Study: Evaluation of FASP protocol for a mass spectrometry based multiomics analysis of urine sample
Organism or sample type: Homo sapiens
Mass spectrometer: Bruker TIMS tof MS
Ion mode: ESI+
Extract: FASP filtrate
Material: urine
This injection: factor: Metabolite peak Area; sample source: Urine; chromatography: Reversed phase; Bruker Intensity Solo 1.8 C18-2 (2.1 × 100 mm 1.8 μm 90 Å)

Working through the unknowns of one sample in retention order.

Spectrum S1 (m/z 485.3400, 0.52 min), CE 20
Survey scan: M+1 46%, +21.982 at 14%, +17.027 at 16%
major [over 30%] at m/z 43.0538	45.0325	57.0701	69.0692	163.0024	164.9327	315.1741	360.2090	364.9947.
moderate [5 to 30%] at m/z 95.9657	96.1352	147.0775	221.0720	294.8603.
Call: Low-mass fragments fit 69.0692 C5H9+, 57.0701 C4H9+, 45.0325 C2H5O+, 43.0538 C3H7+.

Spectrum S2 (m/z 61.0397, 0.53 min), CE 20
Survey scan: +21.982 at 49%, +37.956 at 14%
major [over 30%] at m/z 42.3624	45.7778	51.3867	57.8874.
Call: Ion formula CH5N2O+; adduct and structure open. A better scan would help confirm this. Much of the strong signal is not assigned to this ion.

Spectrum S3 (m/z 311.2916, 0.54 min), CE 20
major [over 30%] at m/z 45.0343 [C2H5O+]	46.0373.
moderate [5 to 30%] at m/z 41.0379 [C3H5+]	57.0698 [C4H9+]	71.0836 [C5H11+]	170.8585	226.9626.
minor [up to 5%] at m/z 49.0325	59.9625	189.1720	189.7908	223.8617	263.1042	274.8267.
Call: Best ion formula, uncertain: C20H39O2+. A better scan would help confirm this. Estimated probability 0.72.
Possible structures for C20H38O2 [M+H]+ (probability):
  13% oleyl acetate, CCCCCCCCC=CCCCCCCCCOC(C)=O
  87% other

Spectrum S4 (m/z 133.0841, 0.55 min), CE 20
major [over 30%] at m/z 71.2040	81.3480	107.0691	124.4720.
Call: Ion formula C6H13O3+; adduct and structure open. A better scan would help confirm this. Much of the strong signal is not assigned to this ion.

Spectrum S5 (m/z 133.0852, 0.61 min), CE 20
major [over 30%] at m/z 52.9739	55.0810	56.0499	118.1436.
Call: Ion formula C6H13O3+; adduct and structure open. Much of the strong signal is not assigned to this ion.

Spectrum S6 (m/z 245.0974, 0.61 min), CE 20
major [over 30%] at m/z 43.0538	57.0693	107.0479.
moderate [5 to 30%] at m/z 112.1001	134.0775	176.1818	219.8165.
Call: Low-mass fragments fit 57.0693 C4H9+, 43.0538 C3H7+. The spectrum may be mixed.

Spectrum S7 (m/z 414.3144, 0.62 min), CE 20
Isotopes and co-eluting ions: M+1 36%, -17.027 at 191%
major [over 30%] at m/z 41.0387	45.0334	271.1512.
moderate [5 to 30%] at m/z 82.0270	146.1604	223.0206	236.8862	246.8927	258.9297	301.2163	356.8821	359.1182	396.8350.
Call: Low-mass fragments fit 45.0334 C2H5O+, 41.0387 C3H5+. Candidate ion formulas, none certain: C23H44NO5+, score 0.19.

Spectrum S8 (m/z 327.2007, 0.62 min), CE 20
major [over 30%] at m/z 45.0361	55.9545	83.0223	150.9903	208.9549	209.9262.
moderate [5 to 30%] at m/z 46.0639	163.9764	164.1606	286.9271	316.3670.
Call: Low-mass fragments fit 83.0223 C3H3N2O+, 46.0639 C2H8N+. The spectrum may be mixed.
